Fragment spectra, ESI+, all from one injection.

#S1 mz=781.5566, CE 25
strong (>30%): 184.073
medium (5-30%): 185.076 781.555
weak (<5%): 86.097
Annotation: Probably PC 36:5, C44H78NO8P, as [M+H]+. The selected precursor is its M+1 isotope peak. Eluted at 8.1 min.

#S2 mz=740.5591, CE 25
strong (>30%): 184.073 [C5H15NO4P+]
medium (5-30%): 599.494 314.276 313.273 740.556 [precursor]
weak (<5%): 86.097 315.279 598.490 95.086 597.488
Annotation: Probably PC O-34:4, C42H78NO7P, as [M+H]+. The spectrum may be mixed. Eluted at 8.1 min.

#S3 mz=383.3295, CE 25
strong (>30%): 383.330 [precursor]
weak (<5%): 81.070 [C6H9+] 301.232 95.086 [C7H11+] 247.242 [C18H31+] 163.147 110.952 109.102 [C8H13+] 157.100 89.919
Annotation: Likely 7-Oxocholesterol, CC(C)CCCC(C)C1CCC2C3C(=O)C=C4CC(O)CCC4(C)C3CCC12C or a close isomer (C27H44O2, [M+H-H2O]+). A better scan would help confirm this. Eluted at 8.1 min.

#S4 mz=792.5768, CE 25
strong (>30%): 339.289 [C21H39O3+] 184.073 [C5H15NO4P+]
medium (5-30%): 603.526 651.525 575.504 [C37H67O4+] 86.097
weak (<5%): 623.504 95.086 81.070 609.477 146.982 83.086 265.252 109.101
Annotation: The ion is C42H83NO10P+. A better scan would help confirm this. Eluted at 8.1 min.

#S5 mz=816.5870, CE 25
strong (>30%): 184.073
medium (5-30%): 633.485 86.097 [C5H12N+]
weak (<5%): 757.475 146.982 [C2H5NaO4P+] 627.534 125.000
Annotation: Ion formula probably C46H84NNaO7P+. Eluted at 8.2 min.

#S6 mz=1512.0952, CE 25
strong (>30%): 184.073 [C5H15NO4P+]
medium (5-30%): 756.552
weak (<5%): 86.097 1512.099 [precursor]
Annotation: Probably PC 34:3, C42H78NO8P, as [2M+H]+. Another ion of the same compound would help confirm this. Eluted at 8.2 min.

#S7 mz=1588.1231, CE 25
strong (>30%): 184.073 [C5H15NO4P+]
medium (5-30%): 756.552 832.584 86.097 [C5H12N+]
weak (<5%): 806.568 782.568 1588.135 [precursor]
Annotation: Ion formula probably C90H161N2O16P2+. Eluted at 8.2 min.

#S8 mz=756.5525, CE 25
strong (>30%): 184.073 [C5H15NO4P+]
medium (5-30%): 756.552 [precursor]
weak (<5%): 86.097
Annotation: Likely formula C42H78NO8P ([M+H]+, ion C42H79NO8P+). Eluted at 8.2 min.

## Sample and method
Source: Mus musculus
Mass spectrometer: Thermo Q Exactive Plus Orbitrap
Study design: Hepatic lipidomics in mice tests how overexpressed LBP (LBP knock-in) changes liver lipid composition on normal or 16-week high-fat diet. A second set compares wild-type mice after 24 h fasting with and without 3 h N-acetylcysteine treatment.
Sample metadata: genotype: wild type; treatment: 24 h fasting, no NAC; method: positive mode, reversed phase C18; material: liver; chromatography: Reversed phase; ACQUITY UPLC CSH C18 (100 x 2.1mm,1.7um)
Project: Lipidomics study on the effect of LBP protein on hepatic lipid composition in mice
